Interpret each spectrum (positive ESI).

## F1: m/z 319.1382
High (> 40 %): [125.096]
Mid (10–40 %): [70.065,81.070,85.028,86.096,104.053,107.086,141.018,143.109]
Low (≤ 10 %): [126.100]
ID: Fragments with one fitting formula: 107.086 C8H11+, 86.096 C5H12N+, 85.028 C4H5O2+, 81.070 C6H9+, 70.065 C4H8N+. Commonly read as 86.096 (leucine or isoleucine immonium), though other structures fit. Formula: undetermined. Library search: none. Observed at 128 s.

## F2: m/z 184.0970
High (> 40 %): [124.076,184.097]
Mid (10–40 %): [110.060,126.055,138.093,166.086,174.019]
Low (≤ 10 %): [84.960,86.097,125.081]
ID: Precursor loses H2O to 166.086, C2H4O2 to 124.076. Fragment formulas: 166.086 C9H12NO2+, 126.055 C6H8NO2+, 124.076 C7H10NO+, 110.060 C6H8NO+, 86.097 C5H12N+. Likely formula C9H13NO3 ([M+H]+, ion C9H14NO3+). Observed at 128 s.
Candidates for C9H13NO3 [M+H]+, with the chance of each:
  CC1(C)OC(=O)C2C(=O)NCCC21 (7%)
  O=C(O)CC12CCCN1C(=O)CC2 (in silico) (4%)
  something else (89%)

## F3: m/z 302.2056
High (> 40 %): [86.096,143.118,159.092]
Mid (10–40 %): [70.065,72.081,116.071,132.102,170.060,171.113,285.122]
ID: Assigned ions: 171.113 C8H15N2O2+, 159.092 C10H11N2+, 143.118 C7H15N2O+, 86.096 C5H12N+, 72.081 C4H10N+, 70.065 C4H8N+. Likely formula C14H27N3O4 ([M+H]+, ion C14H28N3O4+). Observed at 128 s.

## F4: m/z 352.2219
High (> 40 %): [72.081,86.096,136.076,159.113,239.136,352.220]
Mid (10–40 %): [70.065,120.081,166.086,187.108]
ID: Likely formula C16H31N3O4 ([M+Na]+, ion C16H31N3NaO4+). This scan alone may not settle the call. Observed at 130 s.

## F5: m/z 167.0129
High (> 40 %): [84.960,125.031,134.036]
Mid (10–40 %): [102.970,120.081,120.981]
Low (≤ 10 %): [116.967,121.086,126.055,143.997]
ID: Likely calcium adduct ion: CaC5H7N2O2+. This scan alone may not settle the call. Observed at 131 s.

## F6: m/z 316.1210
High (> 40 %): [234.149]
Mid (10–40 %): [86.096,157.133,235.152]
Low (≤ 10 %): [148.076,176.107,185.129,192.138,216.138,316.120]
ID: Ion formula probably C14H22NO5S+. Observed at 131 s.

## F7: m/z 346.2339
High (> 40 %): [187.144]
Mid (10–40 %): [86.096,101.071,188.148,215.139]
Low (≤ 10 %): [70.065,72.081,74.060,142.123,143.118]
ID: Fragment formulas: 215.139 C10H19N2O3+, 187.144 C9H19N2O2+, 143.118 C7H15N2O+, 101.071 C4H9N2O+, 86.096 C5H12N+, 74.060 C3H8NO+. Tentatively Thr-Leu-Ile, CCC(C)C(NC(=O)C(CC(C)C)NC(=O)C(N)C(C)O)C(=O)O or a related isomer (C16H31N3O5, [M+H]+). Class: Polypeptides. Observed at 132 s.
Candidates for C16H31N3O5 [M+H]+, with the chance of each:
  Thr-Ile-Ile, CCC(C)C(NC(=O)C(NC(=O)C(N)C(C)O)C(C)CC)C(=O)O (13%)
  Thr-Ile-Leu, CCC(C)C(NC(=O)C(N)C(C)O)C(=O)NC(CC(C)C)C(=O)O (7%)
  Thr-Leu-Ile, CCC(C)C(NC(=O)C(CC(C)C)NC(=O)C(N)C(C)O)C(=O)O (5%)
  something else (75%)

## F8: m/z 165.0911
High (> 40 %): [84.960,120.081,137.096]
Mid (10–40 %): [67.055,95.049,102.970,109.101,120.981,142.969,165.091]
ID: Precursor loses CO to 137.096. Fragments with one fitting formula: 120.081 C8H10N+, 109.101 C8H13+, 67.055 C5H7+. Commonly read as 120.081 (phenylalanine immonium), though other structures fit. Formula: undetermined. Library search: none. Observed at 132 s.

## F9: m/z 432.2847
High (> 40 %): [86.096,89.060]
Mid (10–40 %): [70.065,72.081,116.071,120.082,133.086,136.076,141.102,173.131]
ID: Fragments with one fitting formula: 116.071 C5H10NO2+, 89.060 C4H9O2+, 86.096 C5H12N+, 72.081 C4H10N+, 70.065 C4H8N+. Commonly read as 89.060 (polyethylene glycol unit), 86.096 (leucine or isoleucine immonium), 70.065 (proline immonium), though other structures fit. Formula: undetermined. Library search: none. Observed at 132 s.

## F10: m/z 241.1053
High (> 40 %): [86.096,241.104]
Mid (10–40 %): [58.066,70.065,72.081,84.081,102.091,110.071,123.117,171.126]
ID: Fragments with one fitting formula: 123.117 C9H15+, 86.096 C5H12N+, 84.081 C5H10N+, 72.081 C4H10N+, 58.066 C3H8N+. Commonly read as 86.096 (leucine or isoleucine immonium), 84.081 (lysine or pipecolate immonium), though other structures fit. Formula: undetermined. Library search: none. Observed at 133 s.

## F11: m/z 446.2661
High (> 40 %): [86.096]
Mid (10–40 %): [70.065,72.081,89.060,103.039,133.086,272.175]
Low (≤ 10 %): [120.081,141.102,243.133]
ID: Ion formula probably C20H37N4O7+. What was isolated is the M+1 isotope of that ion. Observed at 133 s.

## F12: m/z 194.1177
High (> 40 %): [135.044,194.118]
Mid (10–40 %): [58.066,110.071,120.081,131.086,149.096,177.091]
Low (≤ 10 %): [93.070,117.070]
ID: Precursor loses NH3 to 177.091, CH3NO to 149.096, C3H9N to 135.044. Likely formula C11H15NO2 ([M+H]+, ion C11H16NO2+). Observed at 134 s.

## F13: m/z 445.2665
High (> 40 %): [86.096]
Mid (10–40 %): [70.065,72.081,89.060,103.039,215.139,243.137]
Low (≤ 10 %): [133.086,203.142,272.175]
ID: Peaks explained: 86.096 C5H12N+, 72.081 C4H10N+. Likely formula C20H36N4O7 ([M+H]+, ion C20H37N4O7+). Observed at 134 s.
Candidates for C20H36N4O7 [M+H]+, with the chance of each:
  CCC(C)C(NC(=O)C(C)NC(=O)C(CCC(=O)O)NC(=O)C(N)CC(C)C)C(=O)O (in silico) (10%)
  something else (90%)

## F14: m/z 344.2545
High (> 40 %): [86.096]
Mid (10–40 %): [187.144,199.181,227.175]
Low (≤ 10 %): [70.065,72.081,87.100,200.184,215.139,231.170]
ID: Tentatively Leu-Ile-Val, CCC(C)C(NC(=O)C(N)CC(C)C)C(=O)NC(C(=O)O)C(C)C or a related isomer (C17H33N3O4, [M+H]+). Observed at 134 s.
Candidates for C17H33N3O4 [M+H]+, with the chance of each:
  Leu-Leu-Val, CC(C)CC(N)C(=O)NC(CC(C)C)C(=O)NC(C(=O)O)C(C)C (5%)
  Ile-Leu-Val, CCC(C)C(N)C(=O)NC(CC(C)C)C(=O)NC(C(=O)O)C(C)C (3%)
  Leu-Ile-Val, CCC(C)C(NC(=O)C(N)CC(C)C)C(=O)NC(C(=O)O)C(C)C (3%)
  something else (89%)

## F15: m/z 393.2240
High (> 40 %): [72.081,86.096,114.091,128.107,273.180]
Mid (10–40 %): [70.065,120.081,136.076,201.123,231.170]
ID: Precursor loses C6H10O5 to 231.170. Main product ions: 128.107 C7H14NO+, 114.091 C6H12NO+, 86.096 C5H12N+, 72.081 C4H10N+. Likely formula C17H32N2O8 ([M+H]+, ion C17H33N2O8+). Class: Carboxylic acids and derivatives. Observed at 135 s.

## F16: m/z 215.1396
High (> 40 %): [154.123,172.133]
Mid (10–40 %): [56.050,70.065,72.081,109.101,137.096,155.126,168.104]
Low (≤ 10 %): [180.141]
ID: Precursor loses HNCO to 172.133. [M+H]+ of C10H18N2O3, probably Dethiobiotin, CC1NC(=O)NC1CCCCCC(=O)O. Observed at 135 s.
Candidates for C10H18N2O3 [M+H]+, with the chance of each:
  Dethiobiotin, CC1NC(=O)NC1CCCCCC(=O)O (75%)
  something else (25%)

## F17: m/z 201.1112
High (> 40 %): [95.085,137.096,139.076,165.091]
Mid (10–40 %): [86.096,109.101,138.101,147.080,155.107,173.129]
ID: Precursor loses 2 H2O to 165.091, CH2O2 to 155.107, 3 H2O to 147.080, CH2O2 + H2O to 137.096. Fragments with one fitting formula: 109.101 C8H13+, 95.085 C7H11+. Formula: undetermined. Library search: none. Observed at 135 s.

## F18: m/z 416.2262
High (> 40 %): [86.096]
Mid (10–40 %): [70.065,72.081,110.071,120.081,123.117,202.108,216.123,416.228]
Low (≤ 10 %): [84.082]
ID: Ion formula probably C21H30N5O4+. This scan alone may not settle the call. Observed at 135 s.

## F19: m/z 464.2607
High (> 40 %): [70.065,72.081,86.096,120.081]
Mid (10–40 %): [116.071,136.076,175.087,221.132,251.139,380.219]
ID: Fragments with one fitting formula: 120.081 C8H10N+, 116.071 C5H10NO2+, 86.096 C5H12N+, 72.081 C4H10N+, 70.065 C4H8N+. Commonly read as 120.081 (phenylalanine immonium), 86.096 (leucine or isoleucine immonium), 70.065 (proline immonium), though other structures fit. Formula: undetermined. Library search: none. Observed at 136 s.

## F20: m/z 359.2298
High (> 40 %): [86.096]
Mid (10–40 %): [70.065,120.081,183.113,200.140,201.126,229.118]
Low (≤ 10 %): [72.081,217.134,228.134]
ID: Fragments: 201.126 C14H17O+, 200.140 C9H18N3O2+, 86.096 C5H12N+, 70.065 C4H8N+. Tentatively Asn-Leu-Ile, CCC(C)C(NC(=O)C(CC(C)C)NC(=O)C(N)CC(N)=O)C(=O)O or a related isomer (C16H30N4O5, [M+H]+). Class: Polypeptides. Observed at 136 s.

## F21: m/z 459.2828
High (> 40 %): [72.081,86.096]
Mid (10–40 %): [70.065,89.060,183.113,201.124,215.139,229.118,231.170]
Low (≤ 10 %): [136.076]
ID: Ion formula probably C21H39N4O7+. Observed at 136 s.

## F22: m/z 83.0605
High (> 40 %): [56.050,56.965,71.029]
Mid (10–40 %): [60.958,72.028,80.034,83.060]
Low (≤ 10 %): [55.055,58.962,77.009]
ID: Precursor loses HCN to 56.050. The ion is C4H7N2+. This scan alone may not settle the call. Some main peaks are unassigned, so the spectrum may be mixed. Observed at 137 s.

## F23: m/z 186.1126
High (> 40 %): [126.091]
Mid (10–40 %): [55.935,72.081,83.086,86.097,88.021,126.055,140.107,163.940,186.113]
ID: Precursor loses CH2O2 to 140.107, C2H4O2 to 126.091. Likely formula C9H15NO3 ([M+H]+, ion C9H16NO3+). Observed at 138 s.

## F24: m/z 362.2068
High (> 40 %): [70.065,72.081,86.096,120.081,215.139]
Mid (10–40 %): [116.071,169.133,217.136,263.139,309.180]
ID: Likely formula C19H27N3O4 ([M+H]+, ion C19H28N3O4+). Observed at 139 s.
Candidates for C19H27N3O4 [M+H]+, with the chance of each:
  Pro-Phe-Val, CC(C)C(NC(=O)C(Cc1ccccc1)NC(=O)C1CCCN1)C(=O)O (9%)
  Phe-Pro-Val, CC(C)C(NC(=O)C1CCCN1C(=O)C(N)Cc1ccccc1)C(=O)O (3%)
  something else (88%)

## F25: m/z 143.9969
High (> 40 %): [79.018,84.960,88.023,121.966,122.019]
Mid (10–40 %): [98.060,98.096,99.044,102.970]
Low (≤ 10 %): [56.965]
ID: Likely inorganic or metal-containing ion. This scan alone may not settle the call. Observed at 140 s.

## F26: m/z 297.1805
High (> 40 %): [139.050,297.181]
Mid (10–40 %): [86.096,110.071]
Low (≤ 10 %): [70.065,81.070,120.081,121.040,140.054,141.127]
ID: Ion formula probably C15H25N2O4+. This ion alone may not settle the call. Observed at 142 s.

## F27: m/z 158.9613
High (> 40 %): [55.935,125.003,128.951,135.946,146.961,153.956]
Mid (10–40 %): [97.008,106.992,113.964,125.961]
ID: Likely inorganic or metal-containing ion. Observed at 143 s.

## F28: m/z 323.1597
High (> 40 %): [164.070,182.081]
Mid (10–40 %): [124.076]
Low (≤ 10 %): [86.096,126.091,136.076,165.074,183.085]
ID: Assigned ions: 182.081 C9H12NO3+, 164.070 C9H10NO2+, 124.076 C7H10NO+. Ion formula probably C16H23N2O5+. Observed at 143 s.

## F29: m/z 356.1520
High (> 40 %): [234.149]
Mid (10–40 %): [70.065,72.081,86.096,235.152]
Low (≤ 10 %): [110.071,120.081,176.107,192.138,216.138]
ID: Fragments with one fitting formula: 120.081 C8H10N+, 86.096 C5H12N+, 72.081 C4H10N+, 70.065 C4H8N+. Commonly read as 86.096 (leucine or isoleucine immonium), though other structures fit. Candidate ion formulas, none certain: C17H26NO5S+ (93% of fragment height). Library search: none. Observed at 145 s.

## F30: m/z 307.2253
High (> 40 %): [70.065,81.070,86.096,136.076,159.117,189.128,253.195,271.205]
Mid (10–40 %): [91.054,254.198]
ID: Precursor loses 2 H2O to 271.205, 3 H2O to 253.195. Fragments with one fitting formula: 159.117 C12H15+, 91.054 C7H7+, 86.096 C5H12N+, 81.070 C6H9+, 70.065 C4H8N+. Commonly read as 91.054 (benzyl or tropylium), 86.096 (leucine or isoleucine immonium), 70.065 (proline immonium), though other structures fit. Formula: undetermined. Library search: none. Observed at 146 s.

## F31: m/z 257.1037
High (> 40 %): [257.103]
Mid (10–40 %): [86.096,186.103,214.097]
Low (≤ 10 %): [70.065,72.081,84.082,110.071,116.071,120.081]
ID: Precursor loses HNCO to 214.097. Peaks explained: 214.097 C12H12N3O+, 186.103 C11H12N3+, 120.081 C8H10N+, 110.071 C5H8N3+, 70.065 C4H8N+. [M+H]+ of C13H12N4O2, probably Lumiflavin, Cc1cc2nc3c(O)nc(=O)nc-3n(C)c2cc1C. Class: Pteridines and derivatives. Observed at 147 s.
Candidates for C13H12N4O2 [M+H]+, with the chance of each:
  Lumiflavin, Cc1cc2nc3c(O)nc(=O)nc-3n(C)c2cc1C (77%)
  something else (23%)

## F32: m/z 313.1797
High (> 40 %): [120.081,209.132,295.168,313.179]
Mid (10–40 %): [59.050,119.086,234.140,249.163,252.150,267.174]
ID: Precursor loses H2O to 295.168, CH2O2 to 267.174, CH2O2 + H2O to 249.163. Fragments with one fitting formula: 120.081 C8H10N+, 119.086 C9H11+, 59.050 C3H7O+. Commonly read as 120.081 (phenylalanine immonium), though other structures fit. Formula: undetermined. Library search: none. Observed at 147 s.

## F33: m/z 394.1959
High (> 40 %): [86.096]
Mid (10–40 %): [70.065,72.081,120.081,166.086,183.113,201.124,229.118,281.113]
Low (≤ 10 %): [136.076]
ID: Likely formula C19H27N3O6 ([M+H]+, ion C19H28N3O6+). Observed at 148 s.
Candidates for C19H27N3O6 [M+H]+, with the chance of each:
  Ile-Asp-Phe, CCC(C)C(N)C(=O)NC(CC(=O)O)C(=O)NC(Cc1ccccc1)C(=O)O (30%)
  Leu-Asp-Phe, CC(C)CC(N)C(=O)NC(CC(=O)O)C(=O)NC(Cc1ccccc1)C(=O)O (12%)
  something else (58%)

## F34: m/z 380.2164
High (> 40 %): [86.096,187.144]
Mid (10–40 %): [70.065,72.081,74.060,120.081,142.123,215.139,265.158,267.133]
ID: Tentatively Thr-Ile-Phe, CCC(C)C(NC(=O)C(N)C(C)O)C(=O)NC(Cc1ccccc1)C(=O)O or a related isomer (C19H29N3O5, [M+H]+). Class: Polypeptides. This scan alone may not settle the call. Observed at 148 s.
Candidates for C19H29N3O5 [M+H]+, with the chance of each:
  Thr-Ile-Phe, CCC(C)C(NC(=O)C(N)C(C)O)C(=O)NC(Cc1ccccc1)C(=O)O (11%)
  Ile-Thr-Phe, CCC(C)C(N)C(=O)NC(C(=O)NC(Cc1ccccc1)C(=O)O)C(C)O (3%)
  something else (86%)

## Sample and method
Organism or sample type: Mus musculus
Mass spectrometer: Q-Exactive
Preparation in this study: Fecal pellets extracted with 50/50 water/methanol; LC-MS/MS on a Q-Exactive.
Cage: 4
Genotype: LDLR knockout
Medium: high-fat diet
Dose: 8 weeks
Extract: 50/50 water/methanol
Material: feces
Treatment: room air control
Setting: On counter
Latitude and longitude as deposited: 32.84 N, 117.26 W
Time: collection 5
Dataset: Mouse Fecal Metabolites
Tags: Mouse, Fecal, Feces
